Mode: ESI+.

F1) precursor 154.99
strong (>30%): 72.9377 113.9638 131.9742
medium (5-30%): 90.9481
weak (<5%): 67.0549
Likely inorganic or metal-containing ion. Estimated probability 0.80. Eluted at 5.0 min.

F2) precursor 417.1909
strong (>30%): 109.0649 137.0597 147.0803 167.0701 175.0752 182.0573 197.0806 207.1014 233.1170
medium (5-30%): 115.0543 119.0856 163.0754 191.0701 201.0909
Low-mass fragments fit 119.0856 C9H11+, 115.0543 C9H7+. Eluted at 5.0 min.

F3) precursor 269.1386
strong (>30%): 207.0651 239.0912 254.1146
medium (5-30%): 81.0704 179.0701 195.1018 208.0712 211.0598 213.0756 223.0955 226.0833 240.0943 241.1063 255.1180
Low-mass fragments fit 81.0704 C6H9+. Eluted at 5.0 min.

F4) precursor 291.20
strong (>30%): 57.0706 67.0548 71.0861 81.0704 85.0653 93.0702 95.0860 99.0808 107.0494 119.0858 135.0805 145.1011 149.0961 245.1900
Low-mass fragments fit 99.0808 C6H11O+, 85.0653 C5H9O+, 81.0704 C6H9+, 71.0861 C5H11+, 67.0548 C5H7+, 57.0706 C4H9+. Eluted at 5.0 min.

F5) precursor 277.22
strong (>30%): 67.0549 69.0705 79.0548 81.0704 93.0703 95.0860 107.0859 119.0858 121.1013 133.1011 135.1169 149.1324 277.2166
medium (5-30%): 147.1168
Low-mass fragments fit 69.0705 C5H9+, 67.0549 C5H7+. Eluted at 5.0 min.

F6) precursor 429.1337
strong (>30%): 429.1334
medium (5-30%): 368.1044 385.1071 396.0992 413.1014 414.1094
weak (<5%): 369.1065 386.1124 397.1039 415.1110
No annotation. Eluted at 5.0 min.

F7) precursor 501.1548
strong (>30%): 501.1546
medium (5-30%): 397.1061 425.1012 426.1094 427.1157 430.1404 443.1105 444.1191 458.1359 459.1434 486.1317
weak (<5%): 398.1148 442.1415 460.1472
Unknown. Eluted at 5.0 min.

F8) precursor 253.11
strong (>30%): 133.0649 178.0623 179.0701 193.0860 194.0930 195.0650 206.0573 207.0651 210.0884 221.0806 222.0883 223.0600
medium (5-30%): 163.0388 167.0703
Likely metal adduct ion. Estimated probability 0.51. Eluted at 5.0 min.

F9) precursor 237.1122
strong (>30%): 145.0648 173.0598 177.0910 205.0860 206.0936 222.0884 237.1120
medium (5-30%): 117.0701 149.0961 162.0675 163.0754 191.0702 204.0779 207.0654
Low-mass fragments fit 117.0701 C9H9+. Eluted at 5.0 min.

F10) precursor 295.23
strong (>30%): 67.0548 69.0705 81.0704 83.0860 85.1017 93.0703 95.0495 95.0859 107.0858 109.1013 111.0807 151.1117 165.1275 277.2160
Low-mass fragments fit 95.0859 C7H11+, 95.0495 C6H7O+, 93.0703 C7H9+, 85.1017 C6H13+, 83.0860 C6H11+, 81.0704 C6H9+, 69.0705 C5H9+, 67.0548 C5H7+. Eluted at 5.1 min.

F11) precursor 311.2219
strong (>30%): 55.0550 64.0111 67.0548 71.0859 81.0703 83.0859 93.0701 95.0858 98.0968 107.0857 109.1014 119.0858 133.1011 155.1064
Low-mass fragments fit 133.1011 C10H13+, 119.0858 C9H11+, 109.1014 C8H13+, 107.0857 C8H11+, 98.0968 C6H12N+, 95.0858 C7H11+, 93.0701 C7H9+, 83.0859 C6H11+, 81.0703 C6H9+, 71.0859 C5H11+, 67.0548 C5H7+, 55.0550 C4H7+. Eluted at 5.1 min.

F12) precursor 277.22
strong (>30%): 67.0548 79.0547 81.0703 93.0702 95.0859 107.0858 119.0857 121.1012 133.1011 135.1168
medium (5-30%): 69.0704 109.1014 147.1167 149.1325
Low-mass fragments fit 69.0704 C5H9+, 67.0548 C5H7+. Eluted at 5.1 min.

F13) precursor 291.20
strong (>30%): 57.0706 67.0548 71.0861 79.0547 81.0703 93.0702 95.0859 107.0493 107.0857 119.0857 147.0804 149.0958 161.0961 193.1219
Low-mass fragments fit 81.0703 C6H9+, 79.0547 C6H7+, 71.0861 C5H11+, 67.0548 C5H7+, 57.0706 C4H9+. Eluted at 5.1 min.

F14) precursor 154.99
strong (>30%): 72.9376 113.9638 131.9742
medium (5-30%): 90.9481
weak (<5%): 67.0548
Likely inorganic or metal-containing ion. Estimated probability 0.80. Eluted at 5.1 min.

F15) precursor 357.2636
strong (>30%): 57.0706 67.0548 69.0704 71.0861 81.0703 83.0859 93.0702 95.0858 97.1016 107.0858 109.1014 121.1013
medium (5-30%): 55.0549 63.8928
Low-mass fragments fit 121.1013 C9H13+, 109.1014 C8H13+, 107.0858 C8H11+, 97.1016 C7H13+, 95.0858 C7H11+, 93.0702 C7H9+, 83.0859 C6H11+, 81.0703 C6H9+, 71.0861 C5H11+, 69.0704 C5H9+, 67.0548 C5H7+, 57.0706 C4H9+, 55.0549 C4H7+. Eluted at 5.1 min.

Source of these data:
Sample origin: Euphorbiaceae
Instrument: Q-Exactive Plus
Preparation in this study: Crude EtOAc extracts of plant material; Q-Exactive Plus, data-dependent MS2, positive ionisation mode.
Method: Q-Exactive Plus, ddMS2, positive mode
Extract: ethyl acetate
Material: plant crude extract
Setting: New Caledonia
Title: New Caledonian Euphorbiaceae part1
Tags: euphorbiaceae, new-caledonia
